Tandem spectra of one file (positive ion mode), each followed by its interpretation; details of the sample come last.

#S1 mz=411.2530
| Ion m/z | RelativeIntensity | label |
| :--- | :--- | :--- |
| 89.0602 | 100 |  |
| 133.0860 | 52 |  |
| 394.3246 | 40 |  |
| 90.0635 | 23 |  |
| 134.0894 | 20 |  |
| 85.1017 | 17 | C6H13+ |
| 239.1487 | 16 |  |
| 173.1323 | 15 | C13H17+ |
| 411.2508 | 12 | C26H35O4+ precursor |
| 240.1526 | 12 |  |
| 379.2268 | 11 | C25H31O3+ (loss of CH4O) |
| 133.1008 | 10 |  |
| 121.1014 | 10 |  |
| 81.0705 | 9 | C6H9+ |
Assignment: The ion is C26H35O4+. This scan alone may not settle the call. Retention 10.6 min.

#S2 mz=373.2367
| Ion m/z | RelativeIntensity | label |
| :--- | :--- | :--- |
| 373.2373 | 100 | C23H33O4+ precursor |
| 317.1748 | 61 | C19H25O4+ (loss of C4H8) |
| 109.1015 | 30 | C8H13+ |
| 107.0857 | 24 | C8H11+ |
| 261.1119 | 20 | C15H17O4+ |
| 119.0859 | 16 | C9H11+ |
| 133.1013 | 16 |  |
| 81.0705 | 16 | C6H9+ |
| 105.0702 | 16 | C8H9+ |
| 95.0860 | 15 | C7H11+ |
| 157.1010 | 11 | C12H13+ |
| 173.0963 | 11 | C12H13O+ |
| 145.1019 | 10 |  |
| 121.1013 | 10 |  |
Assignment: Tentative composition C23H33O4+. Retention 10.8 min.

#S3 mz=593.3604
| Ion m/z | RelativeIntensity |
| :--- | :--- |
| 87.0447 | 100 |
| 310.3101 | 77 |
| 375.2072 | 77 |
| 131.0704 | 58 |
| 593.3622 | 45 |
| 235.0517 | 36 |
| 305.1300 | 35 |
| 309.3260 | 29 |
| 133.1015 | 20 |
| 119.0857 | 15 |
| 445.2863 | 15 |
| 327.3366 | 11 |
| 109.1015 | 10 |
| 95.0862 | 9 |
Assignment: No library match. Formula: undetermined. By mass alone: 131.0704 C6H11O3+, 119.0857 C9H11+, 109.1015 C8H13+, 95.0862 C7H11+, 87.0447 C4H7O2+. Retention 11.2 min.

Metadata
Source given for the study: environmental samples
MS platform: Q Exactive
Preparation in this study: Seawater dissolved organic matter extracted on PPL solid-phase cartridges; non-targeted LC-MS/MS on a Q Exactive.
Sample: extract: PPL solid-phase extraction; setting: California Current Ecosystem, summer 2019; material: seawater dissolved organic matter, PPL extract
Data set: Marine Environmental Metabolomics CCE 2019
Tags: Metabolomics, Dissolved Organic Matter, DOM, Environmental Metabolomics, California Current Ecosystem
